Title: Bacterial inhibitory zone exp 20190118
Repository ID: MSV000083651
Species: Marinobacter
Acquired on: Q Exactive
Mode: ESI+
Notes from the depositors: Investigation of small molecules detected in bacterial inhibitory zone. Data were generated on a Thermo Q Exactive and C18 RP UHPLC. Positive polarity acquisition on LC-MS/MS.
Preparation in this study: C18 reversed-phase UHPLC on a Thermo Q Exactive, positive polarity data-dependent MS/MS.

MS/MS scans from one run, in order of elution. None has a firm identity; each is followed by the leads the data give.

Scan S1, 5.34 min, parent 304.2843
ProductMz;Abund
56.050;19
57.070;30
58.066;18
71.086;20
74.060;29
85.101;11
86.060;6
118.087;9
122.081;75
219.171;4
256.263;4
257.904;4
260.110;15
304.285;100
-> Likely formula C17H37NO3 ([M+H]+, ion C17H38NO3+). (p = 0.79).
Chance of each structure for C17H37NO3 [M+H]+: N,N-bis(2-hydroxyethyl)tridecan-1-amine oxide, CCCCCCCCCCCCC[N+]([O-])(CCO)CCO, p=0.51; CCCCCCCCCCCC(C)[N+]([O-])(CCO)CCO (in silico), p=0.03; something else, p=0.46
Fragment ions: 304.285: C17H38NO3+ precursor; 256.263: C16H34NO+ loss of CH4O2; 122.081: C4H12NO3+; 118.087: C5H12NO2+; 86.060: C4H8NO+; 85.101: C6H13+; 74.060: C3H8NO+; 71.086: C5H11+; 58.066: C3H8N+; 57.070: C4H9+; 56.050: C3H6N+

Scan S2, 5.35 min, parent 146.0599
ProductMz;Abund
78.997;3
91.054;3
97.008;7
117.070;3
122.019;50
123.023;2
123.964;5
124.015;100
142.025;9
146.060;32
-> Composition C9H8NO+; not identified further. Some main peaks are unassigned, so the spectrum may be mixed.

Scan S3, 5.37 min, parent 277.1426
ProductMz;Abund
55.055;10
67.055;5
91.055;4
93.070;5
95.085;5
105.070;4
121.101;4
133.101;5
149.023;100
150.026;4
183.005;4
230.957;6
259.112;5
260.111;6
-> Ranked ion formulas (unconfirmed): C16H21O4+ (score 0.31, explains 59%). Small ions: 55.055 C4H7+.
